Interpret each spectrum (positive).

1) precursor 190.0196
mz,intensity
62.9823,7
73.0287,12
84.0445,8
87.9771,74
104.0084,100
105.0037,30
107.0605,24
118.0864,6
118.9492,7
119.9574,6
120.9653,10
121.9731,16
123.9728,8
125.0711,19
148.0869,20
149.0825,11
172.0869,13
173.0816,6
Formula: undetermined. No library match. Observed at 6.6 min.

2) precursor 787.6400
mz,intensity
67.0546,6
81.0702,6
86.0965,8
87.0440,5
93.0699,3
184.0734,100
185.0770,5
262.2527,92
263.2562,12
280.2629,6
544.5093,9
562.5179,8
Fragments with one fitting formula: 86.0965 C5H12N+, 81.0702 C6H9+, 67.0546 C5H7+. Formula: undetermined. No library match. Observed at 6.3 min.

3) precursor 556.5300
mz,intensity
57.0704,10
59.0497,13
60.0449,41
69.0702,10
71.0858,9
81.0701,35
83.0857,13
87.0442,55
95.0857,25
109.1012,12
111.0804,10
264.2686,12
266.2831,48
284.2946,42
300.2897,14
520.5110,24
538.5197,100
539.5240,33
Likely formula C34H69NO4 ([M+H]+, ion C34H70NO4+). Confidence 0.97. Observed at 6.3 min.
Fragment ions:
- 57.0704 C4H9+
- 59.0497 C3H7O+
- 60.0449 C2H6NO+
- 69.0702 C5H9+
- 71.0858 C5H11+
- 81.0701 C6H9+
- 83.0857 C6H11+
- 87.0442 C4H7O2+
- 95.0857 C7H11+
- 109.1012 C8H13+
- 111.0804 C7H11O+
- 264.2686 C18H34N+
- 266.2831 C18H36N+
- 284.2946 C18H38NO+
- 300.2897 C18H38NO2+
- 520.5110 C34H66NO2+
- 538.5197 C34H68NO3+

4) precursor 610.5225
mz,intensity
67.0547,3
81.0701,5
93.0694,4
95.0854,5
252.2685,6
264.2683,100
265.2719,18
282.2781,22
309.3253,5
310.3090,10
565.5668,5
Likely the lipid Cer 40:7;O2 (C40H67NO3, [M+H]+). Confidence 0.77. Observed at 6.3 min.
Fragment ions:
- 81.0701 C6H9+
- 93.0694 C7H9+
- 95.0854 C7H11+
- 252.2685 C17H34N+
- 264.2683 C18H34N+
- 282.2781 C18H36NO+
- 310.3090 C20H40NO+

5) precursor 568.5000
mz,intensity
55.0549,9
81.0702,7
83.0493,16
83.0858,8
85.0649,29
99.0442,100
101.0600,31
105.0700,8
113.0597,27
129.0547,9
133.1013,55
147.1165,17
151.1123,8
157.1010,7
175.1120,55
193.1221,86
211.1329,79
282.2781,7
Fragments with one fitting formula: 157.1010 C12H13+, 147.1165 C11H15+, 133.1013 C10H13+, 105.0700 C8H9+, 83.0858 C6H11+, 81.0702 C6H9+, 55.0549 C4H7+. Formula: undetermined. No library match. Observed at 6.6 min.

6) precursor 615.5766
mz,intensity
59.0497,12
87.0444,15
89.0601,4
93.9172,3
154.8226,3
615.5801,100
Reads as inorganic or metal-containing ion. A better scan would help confirm this. Confidence 0.77. Observed at 6.6 min.

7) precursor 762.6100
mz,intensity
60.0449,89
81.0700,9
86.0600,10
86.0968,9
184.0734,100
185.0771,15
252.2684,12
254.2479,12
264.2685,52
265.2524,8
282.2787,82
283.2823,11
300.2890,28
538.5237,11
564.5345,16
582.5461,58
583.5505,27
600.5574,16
Mass differences fit C6H10O5 to 600.5574, C6H12O6 to 582.5461. Fragments with one fitting formula: 86.0968 C5H12N+, 86.0600 C4H8NO+, 81.0700 C6H9+, 60.0449 C2H6NO+. Formula: undetermined. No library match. Observed at 6.3 min.

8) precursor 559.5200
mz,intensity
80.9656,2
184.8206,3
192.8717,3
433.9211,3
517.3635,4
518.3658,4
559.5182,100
Best ion formula, uncertain: C36H67N2O2+. A better scan would help confirm this. Observed at 6.6 min.

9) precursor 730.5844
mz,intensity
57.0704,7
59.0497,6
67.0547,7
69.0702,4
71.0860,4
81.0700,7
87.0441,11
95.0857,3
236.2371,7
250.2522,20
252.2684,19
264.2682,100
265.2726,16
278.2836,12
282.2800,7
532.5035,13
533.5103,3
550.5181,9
Candidate ion formulas, none certain: C41H80NO9+ (94% of fragment height). The first would be C41H79NO9 as [M+H]+. Assuming C41H80NO9+: fragments: 550.5181 C35H68NO3+, 282.2800 C18H36NO+, 278.2836 C19H36N+, 264.2682 C18H34N+, 252.2684 C17H34N+, 250.2522 C17H32N+, 236.2371 C16H30N+, 87.0441 C4H7O2+, 81.0700 C6H9+, 67.0547 C5H7+, 59.0497 C3H7O+, 57.0704 C4H9+. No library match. Observed at 6.3 min.

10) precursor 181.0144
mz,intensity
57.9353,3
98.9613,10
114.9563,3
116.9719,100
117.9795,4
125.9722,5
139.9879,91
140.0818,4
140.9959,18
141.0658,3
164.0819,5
Reads as inorganic or metal-containing ion. Confidence 0.80. Observed at 6.3 min.

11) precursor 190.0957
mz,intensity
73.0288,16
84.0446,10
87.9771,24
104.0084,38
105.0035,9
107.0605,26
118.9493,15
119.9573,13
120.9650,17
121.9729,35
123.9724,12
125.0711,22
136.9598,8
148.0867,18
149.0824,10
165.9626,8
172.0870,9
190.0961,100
Fragments with one fitting formula: 107.0605 C6H7N2+, 84.0446 C4H6NO+. Possible markers: 84.0446 (glutamate or glutamine fragment). Formula: undetermined. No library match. Observed at 6.4 min.

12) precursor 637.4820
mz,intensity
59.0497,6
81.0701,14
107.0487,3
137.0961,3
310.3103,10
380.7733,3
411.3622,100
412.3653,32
Fragments with one fitting formula: 81.0701 C6H9+, 59.0497 C3H7O+. Formula: undetermined. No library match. Observed at 6.4 min.

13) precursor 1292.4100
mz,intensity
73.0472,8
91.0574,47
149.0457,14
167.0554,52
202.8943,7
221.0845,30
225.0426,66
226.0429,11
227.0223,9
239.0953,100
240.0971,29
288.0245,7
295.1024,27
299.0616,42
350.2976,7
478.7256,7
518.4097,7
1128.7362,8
Reads as siloxane background ion. Confidence 0.95. Observed at 6.6 min.

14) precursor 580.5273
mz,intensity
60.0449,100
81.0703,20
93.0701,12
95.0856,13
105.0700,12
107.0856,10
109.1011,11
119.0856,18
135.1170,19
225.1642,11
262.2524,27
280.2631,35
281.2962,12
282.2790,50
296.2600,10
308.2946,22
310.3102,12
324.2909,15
Likely formula C36H69NO4 ([M+H]+, ion C36H70NO4+). Confidence 0.94. Observed at 6.3 min.
Fragment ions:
- 60.0449 C2H6NO+
- 81.0703 C6H9+
- 93.0701 C7H9+
- 95.0856 C7H11+
- 105.0700 C8H9+
- 107.0856 C8H11+
- 109.1011 C8H13+
- 119.0856 C9H11+
- 135.1170 C10H15+
- 225.1642 C17H21+
- 262.2524 C18H32N+
- 280.2631 C18H34NO+
- 282.2790 C18H36NO+
- 296.2600 C18H34NO2+
- 308.2946 C20H38NO+
- 310.3102 C20H40NO+
- 324.2909 C20H38NO2+

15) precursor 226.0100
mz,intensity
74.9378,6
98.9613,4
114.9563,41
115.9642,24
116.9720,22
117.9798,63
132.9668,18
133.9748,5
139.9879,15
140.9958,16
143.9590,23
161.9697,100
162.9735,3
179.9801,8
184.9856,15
Reads as inorganic or metal-containing ion. Confidence 0.80. Observed at 6.3 min.

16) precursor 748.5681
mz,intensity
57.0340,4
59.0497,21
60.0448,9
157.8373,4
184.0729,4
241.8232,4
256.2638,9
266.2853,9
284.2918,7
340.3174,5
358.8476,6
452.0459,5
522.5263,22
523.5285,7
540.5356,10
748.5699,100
Tentatively the lipid HexCer 36:2;O2 (C42H79NO8, [M+Na]+). Confidence 0.51. Observed at 6.4 min.
Fragment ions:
- 57.0340 C3H5O+
- 59.0497 C3H7O+
- 60.0448 C2H6NO+
- 256.2638 C16H34NO+
- 266.2853 C18H36N+
- 522.5263 C34H68NO2+
- 540.5356 C34H70NO3+
- 748.5699 C42H79NNaO8+ precursor

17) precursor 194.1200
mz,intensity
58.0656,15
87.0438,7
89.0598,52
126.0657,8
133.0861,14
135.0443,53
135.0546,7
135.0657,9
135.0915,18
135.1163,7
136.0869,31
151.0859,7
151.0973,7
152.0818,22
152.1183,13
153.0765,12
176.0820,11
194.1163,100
Likely formula C11H15NO2 ([M+H]+, ion C11H16NO2+). Observed at 6.6 min.

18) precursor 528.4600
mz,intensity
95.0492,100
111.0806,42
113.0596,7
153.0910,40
Candidate ion formulas, none certain: C31H62NO5+ (85% of fragment height). Assuming C31H62NO5+: fragments: 153.0910 C9H13O2+, 113.0596 C6H9O2+, 111.0806 C7H11O+, 95.0492 C6H7O+. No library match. Observed at 6.3 min.

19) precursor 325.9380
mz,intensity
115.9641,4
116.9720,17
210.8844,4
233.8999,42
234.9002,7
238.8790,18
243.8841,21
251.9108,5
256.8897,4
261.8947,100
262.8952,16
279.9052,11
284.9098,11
Reads as inorganic or metal-containing ion. Confidence 0.80. Observed at 6.3 min.

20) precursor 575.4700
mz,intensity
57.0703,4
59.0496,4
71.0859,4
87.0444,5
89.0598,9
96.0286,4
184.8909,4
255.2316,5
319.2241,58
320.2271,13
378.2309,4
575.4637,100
Fragments with one fitting formula: 89.0598 C4H9O2+, 87.0444 C4H7O2+, 71.0859 C5H11+, 59.0496 C3H7O+, 57.0703 C4H9+. Formula: undetermined. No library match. Observed at 6.5 min.

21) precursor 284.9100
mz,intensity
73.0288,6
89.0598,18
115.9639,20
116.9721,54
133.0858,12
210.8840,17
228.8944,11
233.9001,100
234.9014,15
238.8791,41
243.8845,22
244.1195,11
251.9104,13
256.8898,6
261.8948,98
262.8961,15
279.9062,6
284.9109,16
Reads as inorganic or metal-containing ion. Confidence 0.80. Observed at 6.4 min.

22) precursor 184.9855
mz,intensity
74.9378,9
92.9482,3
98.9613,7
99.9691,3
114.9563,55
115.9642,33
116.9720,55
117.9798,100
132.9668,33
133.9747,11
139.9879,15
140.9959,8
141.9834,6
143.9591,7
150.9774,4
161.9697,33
Reads as inorganic or metal-containing ion. Confidence 0.80. Observed at 6.4 min.

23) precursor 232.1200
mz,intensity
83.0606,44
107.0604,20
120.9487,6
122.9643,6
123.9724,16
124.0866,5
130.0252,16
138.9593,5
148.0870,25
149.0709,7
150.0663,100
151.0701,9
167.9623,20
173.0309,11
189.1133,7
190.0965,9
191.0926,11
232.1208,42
Likely formula C11H13N5O ([M+H]+, ion C11H14N5O+). Confidence 0.84. Observed at 6.3 min.
Fragment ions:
- 83.0606 C4H7N2+
- 107.0604 C6H7N2+
- 124.0866 C6H10N3+
- 148.0870 C8H10N3+
- 149.0709 C8H9N2O+
- 150.0663 C7H8N3O+
- 189.1133 C10H13N4+
- 190.0965 C10H12N3O+
- 191.0926 C9H11N4O+
- 232.1208 C11H14N5O+ precursor

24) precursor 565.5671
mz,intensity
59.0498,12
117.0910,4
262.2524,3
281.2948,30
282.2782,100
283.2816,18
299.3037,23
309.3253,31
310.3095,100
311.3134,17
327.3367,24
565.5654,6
[M+H]+ of C36H72N2O2; probably N-[2-(hexadecanoylamino)ethyl]octadecanamide, CCCCCCCCCCCCCCCCCC(=O)NCCNC(=O)CCCCCCCCCCCCCCC or a near isomer. Confidence 0.73. Observed at 6.5 min.
Chance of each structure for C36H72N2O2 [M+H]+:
- 0.73 N-[2-(hexadecanoylamino)ethyl]octadecanamide, CCCCCCCCCCCCCCCCCC(=O)NCCNC(=O)CCCCCCCCCCCCCCC
- 0.27 something else
Fragment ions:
- 59.0498 C3H7O+
- 281.2948 C18H37N2+
- 282.2782 C18H36NO+
- 299.3037 C18H39N2O+
- 309.3253 C20H41N2+
- 310.3095 C20H40NO+
- 327.3367 C20H43N2O+
- 565.5654 C36H73N2O2+ precursor

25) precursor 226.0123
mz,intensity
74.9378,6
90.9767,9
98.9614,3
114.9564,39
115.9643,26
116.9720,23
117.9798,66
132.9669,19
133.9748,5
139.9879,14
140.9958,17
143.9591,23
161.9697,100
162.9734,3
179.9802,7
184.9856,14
Reads as inorganic or metal-containing ion. Confidence 0.80. Observed at 6.5 min.

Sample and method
Organism or sample type: Homo sapiens
Acquired on: Q Exactive
Sample metadata: extract: ethanol-water (9:1); time: day 3; method: C18 reverse phase, positive ESI, Q Exactive; material: feces
Keywords: SEED, untargeted metabolomics, fecal
MassIVE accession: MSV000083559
